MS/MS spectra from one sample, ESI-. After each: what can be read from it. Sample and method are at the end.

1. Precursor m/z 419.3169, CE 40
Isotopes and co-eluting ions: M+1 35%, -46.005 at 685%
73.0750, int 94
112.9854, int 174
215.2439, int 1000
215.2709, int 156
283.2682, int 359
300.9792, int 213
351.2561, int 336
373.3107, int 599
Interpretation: Best ion formula, uncertain: C26H43O4-. Much of the strong signal is not assigned to this ion. It comes off at 11.2 min.

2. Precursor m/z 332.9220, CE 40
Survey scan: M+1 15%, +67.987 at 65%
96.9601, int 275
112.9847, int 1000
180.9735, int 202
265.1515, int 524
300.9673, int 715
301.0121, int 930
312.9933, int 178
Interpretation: Likely inorganic or metal-containing ion. Estimated probability 0.80. It comes off at 11.1 min.

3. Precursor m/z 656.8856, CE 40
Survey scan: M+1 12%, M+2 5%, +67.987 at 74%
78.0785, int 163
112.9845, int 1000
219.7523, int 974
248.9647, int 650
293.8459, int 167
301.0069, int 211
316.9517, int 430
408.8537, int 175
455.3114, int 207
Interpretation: Likely inorganic or metal-containing ion. Estimated probability 0.65. It comes off at 11.1 min.

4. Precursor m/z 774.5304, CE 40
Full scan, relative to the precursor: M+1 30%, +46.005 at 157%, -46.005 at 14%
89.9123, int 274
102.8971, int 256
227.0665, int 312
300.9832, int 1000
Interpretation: Best ion formula, uncertain: C41H77NO10P-. Much of the strong signal is not assigned to this ion. It comes off at 11.1 min.

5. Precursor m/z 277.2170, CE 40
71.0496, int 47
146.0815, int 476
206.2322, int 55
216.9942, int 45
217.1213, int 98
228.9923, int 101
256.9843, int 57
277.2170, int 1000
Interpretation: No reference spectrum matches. Formula: undetermined. The spectrum may be mixed. It comes off at 11.1 min.

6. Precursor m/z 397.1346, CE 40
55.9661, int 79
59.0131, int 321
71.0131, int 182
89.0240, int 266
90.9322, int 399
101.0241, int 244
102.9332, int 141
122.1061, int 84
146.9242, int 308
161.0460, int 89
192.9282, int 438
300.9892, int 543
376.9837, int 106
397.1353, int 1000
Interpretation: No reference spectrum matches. Formula: undetermined. The spectrum may be mixed. It comes off at 11.1 min.

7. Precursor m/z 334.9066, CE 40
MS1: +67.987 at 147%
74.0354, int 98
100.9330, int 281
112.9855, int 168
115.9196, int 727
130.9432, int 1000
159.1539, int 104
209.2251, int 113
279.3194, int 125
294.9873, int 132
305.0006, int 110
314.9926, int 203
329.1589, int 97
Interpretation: Likely inorganic or metal-containing ion. Estimated probability 0.80. It comes off at 11.2 min.

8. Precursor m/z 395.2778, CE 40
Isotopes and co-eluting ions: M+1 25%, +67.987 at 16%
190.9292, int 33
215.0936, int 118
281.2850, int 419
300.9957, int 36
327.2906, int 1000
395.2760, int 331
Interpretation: Best ion formula, uncertain: C21H40NaO5-. This ion alone may not settle the call. It comes off at 11.2 min.

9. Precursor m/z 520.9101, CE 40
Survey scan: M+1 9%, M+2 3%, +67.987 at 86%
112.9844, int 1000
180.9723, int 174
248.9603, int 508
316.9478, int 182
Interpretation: Likely inorganic or metal-containing ion. Estimated probability 0.80. It comes off at 11.1 min.

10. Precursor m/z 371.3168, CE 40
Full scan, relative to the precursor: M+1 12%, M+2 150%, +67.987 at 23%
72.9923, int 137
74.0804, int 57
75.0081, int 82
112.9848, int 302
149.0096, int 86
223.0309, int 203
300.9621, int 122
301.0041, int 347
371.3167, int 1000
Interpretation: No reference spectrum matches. Formula: undetermined. It comes off at 11.2 min.

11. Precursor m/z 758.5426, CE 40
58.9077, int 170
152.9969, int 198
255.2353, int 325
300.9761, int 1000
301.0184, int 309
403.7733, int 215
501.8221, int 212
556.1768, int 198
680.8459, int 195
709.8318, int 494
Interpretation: Best ion formula, uncertain: C41H76NO11-. This scan alone may not settle the call. Much of the strong signal is not assigned to this ion. The spectrum may be mixed. It comes off at 11.2 min.

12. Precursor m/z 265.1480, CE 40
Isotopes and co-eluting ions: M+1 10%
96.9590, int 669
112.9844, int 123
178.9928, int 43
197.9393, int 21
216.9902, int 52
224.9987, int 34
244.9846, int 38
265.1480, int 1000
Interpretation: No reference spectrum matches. Candidate ion formulas, none certain: C12H25O4S- 0.27. It comes off at 11.2 min.

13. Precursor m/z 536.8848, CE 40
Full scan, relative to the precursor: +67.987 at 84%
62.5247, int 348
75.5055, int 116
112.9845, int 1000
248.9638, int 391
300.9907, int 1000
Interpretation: Likely inorganic or metal-containing ion. Estimated probability 0.80. It comes off at 11.2 min.

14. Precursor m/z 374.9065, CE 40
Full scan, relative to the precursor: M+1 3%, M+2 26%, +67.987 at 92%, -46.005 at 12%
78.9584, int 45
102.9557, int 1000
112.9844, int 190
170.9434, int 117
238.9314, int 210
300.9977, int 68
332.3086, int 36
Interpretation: Probably not a sample metabolite as such: salt cluster ion, C5H5O10ClNa5-. Estimated probability 0.97. It comes off at 11.2 min.

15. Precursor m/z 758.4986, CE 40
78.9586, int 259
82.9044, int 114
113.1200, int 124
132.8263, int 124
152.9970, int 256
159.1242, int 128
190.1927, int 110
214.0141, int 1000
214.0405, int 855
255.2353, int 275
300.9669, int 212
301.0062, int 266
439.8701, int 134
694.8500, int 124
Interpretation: Ion C40H73NO10P-, likely [M+HCOO]- of C39H72NO8P; structure open. The spectrum may be mixed. It comes off at 11.3 min.

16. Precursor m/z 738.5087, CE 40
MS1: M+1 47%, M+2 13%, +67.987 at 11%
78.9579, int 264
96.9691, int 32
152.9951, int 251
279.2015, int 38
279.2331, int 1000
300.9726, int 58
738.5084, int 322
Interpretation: Best ion formula, uncertain: C41H73NO8P-. This spectrum alone may not be enough to confirm it. It comes off at 11.1 min.

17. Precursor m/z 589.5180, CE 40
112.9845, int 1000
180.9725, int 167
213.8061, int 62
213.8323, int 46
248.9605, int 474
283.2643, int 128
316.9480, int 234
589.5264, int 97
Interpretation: Likely inorganic or metal-containing ion. Estimated probability 0.80. The spectrum may be mixed. It comes off at 11.3 min.

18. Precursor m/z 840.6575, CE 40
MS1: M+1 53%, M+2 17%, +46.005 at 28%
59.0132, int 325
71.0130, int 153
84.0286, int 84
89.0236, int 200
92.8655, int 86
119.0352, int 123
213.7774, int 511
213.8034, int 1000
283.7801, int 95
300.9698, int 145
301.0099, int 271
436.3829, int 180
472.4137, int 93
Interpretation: Best ion formula, uncertain: C48H90NO10-. This scan alone may not settle the call. Much of the strong signal is not assigned to this ion. It comes off at 11.1 min.

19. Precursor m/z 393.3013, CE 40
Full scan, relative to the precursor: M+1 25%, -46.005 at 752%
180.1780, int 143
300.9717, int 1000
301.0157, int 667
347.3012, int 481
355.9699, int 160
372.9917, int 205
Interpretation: Ion formula C24H41O4-; adduct and structure open. This scan alone may not settle the call. Much of the strong signal is not assigned to this ion. It comes off at 11.0 min.

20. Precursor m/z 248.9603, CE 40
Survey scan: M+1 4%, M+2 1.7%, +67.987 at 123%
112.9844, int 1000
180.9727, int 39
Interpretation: Probably not a sample metabolite as such: salt cluster ion, C4O4F6Na-. Estimated probability 0.97. It comes off at 11.1 min.

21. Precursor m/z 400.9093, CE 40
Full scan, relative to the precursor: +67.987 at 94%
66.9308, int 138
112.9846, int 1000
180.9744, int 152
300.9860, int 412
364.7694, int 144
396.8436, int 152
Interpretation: Likely inorganic or metal-containing ion. Estimated probability 0.80. It comes off at 11.1 min.

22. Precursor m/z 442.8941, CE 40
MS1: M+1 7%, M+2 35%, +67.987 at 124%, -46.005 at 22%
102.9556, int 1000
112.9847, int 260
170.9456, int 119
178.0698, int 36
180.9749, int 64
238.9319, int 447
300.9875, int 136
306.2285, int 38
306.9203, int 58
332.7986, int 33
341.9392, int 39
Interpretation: Likely inorganic or metal-containing ion. Estimated probability 0.80. It comes off at 11.2 min.

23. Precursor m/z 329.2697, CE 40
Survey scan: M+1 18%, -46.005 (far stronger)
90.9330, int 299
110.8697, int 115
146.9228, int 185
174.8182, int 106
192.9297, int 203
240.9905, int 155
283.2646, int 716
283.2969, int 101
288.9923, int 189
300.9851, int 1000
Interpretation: Best ion formula, uncertain: C19H37O4-. Much of the strong signal is not assigned to this ion. It comes off at 11.3 min.

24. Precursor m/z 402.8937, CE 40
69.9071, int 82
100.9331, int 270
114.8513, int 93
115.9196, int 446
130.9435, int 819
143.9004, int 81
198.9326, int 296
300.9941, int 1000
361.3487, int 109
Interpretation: Likely inorganic or metal-containing ion. Estimated probability 0.80. The spectrum may be mixed. It comes off at 11.2 min.

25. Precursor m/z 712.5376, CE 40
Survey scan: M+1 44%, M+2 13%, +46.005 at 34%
59.0126, int 1000 [C2H3O2-]
71.0126, int 465 [C3H3O2-]
85.0291, int 96 [C4H5O2-]
89.0232, int 541 [C3H5O3-]
101.0232, int 283 [C4H5O3-]
113.0236, int 237 [C5H5O3-]
119.0337, int 322 [C4H7O4-]
179.0585, int 155
225.2253, int 171
300.9987, int 332
532.4745, int 377
550.4909, int 159
709.7485, int 94
712.5375, int 482 [precursor]
Interpretation: Ion C40H74NO9-, likely [M-H]- of C40H75NO9; structure open. Estimated probability 0.87. It comes off at 11.2 min.

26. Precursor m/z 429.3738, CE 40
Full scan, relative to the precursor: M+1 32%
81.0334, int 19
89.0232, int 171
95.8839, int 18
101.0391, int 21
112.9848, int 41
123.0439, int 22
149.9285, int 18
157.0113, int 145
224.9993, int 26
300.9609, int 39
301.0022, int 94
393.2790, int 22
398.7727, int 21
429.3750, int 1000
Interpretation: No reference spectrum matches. Formula: undetermined. It comes off at 11.1 min.

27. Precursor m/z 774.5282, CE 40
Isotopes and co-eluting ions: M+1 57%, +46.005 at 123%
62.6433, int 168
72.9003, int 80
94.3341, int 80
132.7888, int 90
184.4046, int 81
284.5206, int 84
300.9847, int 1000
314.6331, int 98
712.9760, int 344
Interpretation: Best ion formula, uncertain: C41H77NO10P-. This ion alone may not settle the call. It comes off at 11.2 min.

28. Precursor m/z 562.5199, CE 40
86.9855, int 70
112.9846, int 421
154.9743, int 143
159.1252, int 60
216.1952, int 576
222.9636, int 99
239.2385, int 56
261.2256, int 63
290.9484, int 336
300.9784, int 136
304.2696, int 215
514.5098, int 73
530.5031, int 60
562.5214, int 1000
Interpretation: Likely inorganic or metal-containing ion. Estimated probability 0.80. The spectrum may be mixed. It comes off at 11.1 min.

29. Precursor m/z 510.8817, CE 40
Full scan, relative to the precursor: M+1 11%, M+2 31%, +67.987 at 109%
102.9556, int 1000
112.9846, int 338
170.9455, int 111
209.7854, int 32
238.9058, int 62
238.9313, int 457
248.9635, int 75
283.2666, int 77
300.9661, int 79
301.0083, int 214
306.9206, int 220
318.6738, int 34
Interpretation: Likely inorganic or metal-containing ion. Estimated probability 0.80. It comes off at 11.2 min.

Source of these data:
Organism: Triticum aestivum
Mass spectrometer: Thermo Q Exactive HF-X Orbitrap
Extract: 80% methanol
Strain: Zhengmai 7698
Material: grain
Method: negative polarity, C18
Run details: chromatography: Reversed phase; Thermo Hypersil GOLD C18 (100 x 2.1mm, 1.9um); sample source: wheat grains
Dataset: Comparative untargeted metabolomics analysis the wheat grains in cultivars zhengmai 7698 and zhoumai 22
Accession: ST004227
